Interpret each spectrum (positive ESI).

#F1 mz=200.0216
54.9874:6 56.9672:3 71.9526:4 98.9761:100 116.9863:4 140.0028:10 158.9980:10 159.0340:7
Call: Probably not a sample metabolite as such: calcium adduct ion, CaC6H10NO4+. It comes off at 5.3 min.

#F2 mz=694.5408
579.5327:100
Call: Tentative composition C37H77NO8P+. A better scan would help confirm this. It comes off at 5.3 min.

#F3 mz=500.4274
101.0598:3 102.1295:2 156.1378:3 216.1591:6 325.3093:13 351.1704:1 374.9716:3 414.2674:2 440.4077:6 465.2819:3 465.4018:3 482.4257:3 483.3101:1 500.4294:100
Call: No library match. Formula candidates: C29H58NO5+ (42% of fragment height). Precursor loses C2H4O2 to 440.4077. It comes off at 5.6 min.

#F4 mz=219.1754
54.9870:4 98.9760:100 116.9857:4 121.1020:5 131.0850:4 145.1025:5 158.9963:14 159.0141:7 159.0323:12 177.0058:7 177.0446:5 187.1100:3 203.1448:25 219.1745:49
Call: Tentative composition C15H23O+. This spectrum alone may not be enough to confirm it. Some main peaks are unassigned, so the spectrum may be mixed. It comes off at 5.7 min.

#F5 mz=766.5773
579.5336:17[C37H71O4+] 580.5345:66 581.5383:100 749.5428:6[C44H78O7P+ (NH3 lost)]
Call: Tentative composition C44H81NO7P+. A better scan would help confirm this. It comes off at 6.4 min.

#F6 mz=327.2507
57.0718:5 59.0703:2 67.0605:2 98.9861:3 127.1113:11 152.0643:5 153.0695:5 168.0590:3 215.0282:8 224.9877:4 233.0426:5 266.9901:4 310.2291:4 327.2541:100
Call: Tentative composition C19H35O4+. Possibly formed in the source. It comes off at 6.5 min.

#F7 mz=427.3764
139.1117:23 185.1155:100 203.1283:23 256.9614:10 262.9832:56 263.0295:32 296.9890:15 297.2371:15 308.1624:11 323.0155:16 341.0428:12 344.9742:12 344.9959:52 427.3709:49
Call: Likely formula C26H50O4 ([M+H]+, ion C26H51O4+). It comes off at 6.6 min.

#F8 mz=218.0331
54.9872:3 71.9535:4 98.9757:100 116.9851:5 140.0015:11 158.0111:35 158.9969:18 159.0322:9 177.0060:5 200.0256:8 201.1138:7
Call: Probably not a sample metabolite as such: calcium adduct ion, CaC6H12NO5+. It comes off at 6.9 min.

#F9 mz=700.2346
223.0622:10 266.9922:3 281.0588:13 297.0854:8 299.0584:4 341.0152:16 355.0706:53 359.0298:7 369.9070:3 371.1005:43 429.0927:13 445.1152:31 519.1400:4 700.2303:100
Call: Reads as siloxane background ion. It comes off at 6.9 min.

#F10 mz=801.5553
195.0010:5 219.1725:29[C13H21N3+•] 268.9770:2 391.2766:3[C26H35N2O+] 392.2874:2 393.2926:2[C26H37N2O+] 579.5265:9[C39H67N2O+] 607.5586:9 629.5401:2 699.2904:4 784.5314:7[C48H70N3O6+ (NH3 lost)] 784.5787:9 784.6144:1 801.5588:100[C48H73N4O6+ (precursor)]
Call: Tentatively Irganox 3114, CC(C)(C)c1cc(Cn2c(=O)n(Cc3cc(C(C)(C)C)c(O)c(C(C)(C)C)c3)c(=O)n(Cc3cc(C(C)(C)C)c(O)c(C(C)(C)C)c3)c2=O)cc(C(C)(C)C)c1O (C48H69N3O6, [M+NH4]+). It comes off at 7.0 min.

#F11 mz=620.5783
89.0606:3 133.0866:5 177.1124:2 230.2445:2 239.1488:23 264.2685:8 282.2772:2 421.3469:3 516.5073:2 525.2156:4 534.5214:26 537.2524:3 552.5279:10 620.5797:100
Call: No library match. No confident formula. Fragments with one fitting formula: 133.0866 C6H13O3+, 89.0606 C4H9O2+. Possible markers: 133.0866 (polyethylene glycol unit). It comes off at 7.2 min.

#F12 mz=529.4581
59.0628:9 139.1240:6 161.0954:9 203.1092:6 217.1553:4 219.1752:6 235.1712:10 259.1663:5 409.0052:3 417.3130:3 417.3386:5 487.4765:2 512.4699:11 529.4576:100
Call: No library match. No confident formula. Fragments with one fitting formula: 139.1240 C8H15N2+. It comes off at 7.4 min.

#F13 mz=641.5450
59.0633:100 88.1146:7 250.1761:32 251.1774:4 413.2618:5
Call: Tentative composition C37H73N2O6+. Another ion of the same compound would help confirm this. It comes off at 7.8 min.

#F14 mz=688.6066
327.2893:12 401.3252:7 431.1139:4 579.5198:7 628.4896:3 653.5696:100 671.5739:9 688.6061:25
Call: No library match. Formula candidates: C40H82NO7+ (57% of fragment height). Assuming C40H82NO7+: assigned ions: 653.5696 C40H77O6+, 401.3252 C23H45O5+, 327.2893 C20H39O3+. Precursor loses H2O + NH3 to 653.5696. It comes off at 8.0 min.

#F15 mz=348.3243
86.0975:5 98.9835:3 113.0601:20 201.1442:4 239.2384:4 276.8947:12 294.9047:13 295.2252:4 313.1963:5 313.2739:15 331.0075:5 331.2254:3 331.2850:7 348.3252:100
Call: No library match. No confident formula. Fragments with one fitting formula: 86.0975 C5H12N+. Possible markers: 86.0975 (leucine or isoleucine immonium). It comes off at 8.2 min.

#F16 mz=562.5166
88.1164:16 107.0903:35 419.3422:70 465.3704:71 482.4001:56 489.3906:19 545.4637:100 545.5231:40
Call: Tentative composition C34H69NNaO3+. Another ion of the same compound would help confirm this. It comes off at 8.2 min.

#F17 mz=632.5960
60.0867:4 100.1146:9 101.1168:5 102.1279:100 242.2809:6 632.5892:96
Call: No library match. Formula candidates: C41H78NO3+ (44% of fragment height). Fragments with one fitting formula: 102.1279 C6H16N+. It comes off at 8.2 min.

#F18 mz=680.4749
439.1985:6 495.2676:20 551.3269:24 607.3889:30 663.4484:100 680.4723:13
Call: Composition C42H67NO4P+; not identified further. It comes off at 8.7 min.

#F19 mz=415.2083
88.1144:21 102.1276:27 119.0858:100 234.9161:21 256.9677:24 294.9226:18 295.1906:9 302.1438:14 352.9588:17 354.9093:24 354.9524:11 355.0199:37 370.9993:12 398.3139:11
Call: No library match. No confident formula. Fragments with one fitting formula: 119.0858 C9H11+, 102.1276 C6H16N+. It comes off at 9.0 min.

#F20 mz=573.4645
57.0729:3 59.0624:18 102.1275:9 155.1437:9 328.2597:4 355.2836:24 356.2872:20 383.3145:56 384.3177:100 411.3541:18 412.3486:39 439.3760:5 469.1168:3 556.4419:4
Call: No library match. No confident formula. Fragments with one fitting formula: 155.1437 C10H19O+, 102.1275 C6H16N+. It comes off at 9.6 min.

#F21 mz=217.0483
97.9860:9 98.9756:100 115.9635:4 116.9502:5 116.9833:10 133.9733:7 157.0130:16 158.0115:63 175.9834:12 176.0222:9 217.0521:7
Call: Probably not a sample metabolite as such: calcium adduct ion, CaC4H14N2O4Na+. It comes off at 9.6 min.

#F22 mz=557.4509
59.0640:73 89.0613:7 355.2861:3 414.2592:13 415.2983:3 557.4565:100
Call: Composition C31H61N2O6+; not identified further. Another ion of the same compound would help confirm this. It comes off at 9.7 min.

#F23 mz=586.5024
88.1130:57 89.0598:3 155.1505:3 177.1155:5 327.2554:6[C19H35O4+] 355.2858:4[C21H39O4+] 397.2985:10 413.2661:8 415.2471:3 425.3331:2 425.3601:12[C26H49O4+] 551.5082:8 569.4259:13 586.5038:100[C34H68NO6+ (precursor)]
Call: Tentative composition C34H68NO6+. A better scan would help confirm this. It comes off at 9.9 min.

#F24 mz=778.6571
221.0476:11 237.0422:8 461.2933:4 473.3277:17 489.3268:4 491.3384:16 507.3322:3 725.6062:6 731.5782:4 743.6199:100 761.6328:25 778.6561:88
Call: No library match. No confident formula. Precursor loses NH3 to 761.6328, H2O + NH3 to 743.6199. It comes off at 10.8 min.

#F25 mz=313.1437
62.9852:5 91.0547:91[C7H7+] 105.0285:12 149.0238:100[C8H5O3+] 205.0836:36 208.9730:5 226.9871:22 234.9034:11 269.0444:12 271.9380:13 278.1451:4 289.9444:6 296.1971:15 313.1477:45
Call: Tentative composition C19H21O4+. This spectrum alone may not be enough to confirm it. It comes off at 10.8 min.
Structure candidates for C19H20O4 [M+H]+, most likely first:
  Benzyl butyl phthalate, CCCCOC(=O)c1ccccc1C(=O)OCc1ccccc1 (55%)
  none of these (45%)

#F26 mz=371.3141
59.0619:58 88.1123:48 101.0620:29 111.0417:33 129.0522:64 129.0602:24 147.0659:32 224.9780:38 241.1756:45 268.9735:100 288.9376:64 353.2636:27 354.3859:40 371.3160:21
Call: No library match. No confident formula. Fragments with one fitting formula: 88.1123 C5H14N+. It comes off at 10.8 min.

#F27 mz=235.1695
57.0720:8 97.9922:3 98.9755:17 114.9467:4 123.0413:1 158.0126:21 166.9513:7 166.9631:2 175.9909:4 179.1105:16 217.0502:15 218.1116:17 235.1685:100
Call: Tentative composition C15H23O2+. This spectrum alone may not be enough to confirm it. It comes off at 10.9 min.

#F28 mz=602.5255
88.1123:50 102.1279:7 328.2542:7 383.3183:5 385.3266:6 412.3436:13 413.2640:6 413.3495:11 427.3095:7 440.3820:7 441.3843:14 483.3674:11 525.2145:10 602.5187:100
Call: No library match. No confident formula. Fragments with one fitting formula: 102.1279 C6H16N+, 88.1123 C5H14N+. It comes off at 11.1 min.

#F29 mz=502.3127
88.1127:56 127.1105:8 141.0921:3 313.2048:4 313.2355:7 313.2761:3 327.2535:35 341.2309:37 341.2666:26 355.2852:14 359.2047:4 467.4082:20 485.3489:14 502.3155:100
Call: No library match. No confident formula. Fragments with one fitting formula: 141.0921 C8H13O2+, 88.1127 C5H14N+. It comes off at 11.3 min.

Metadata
Sample origin: Homo sapiens
Sample: method: positive mode; clinical group: epiretinal membrane; material: vitreous body
Project: Metabolomics Workbench ST000699 - GNPS - Human vitreous amino acid & lipid analysis
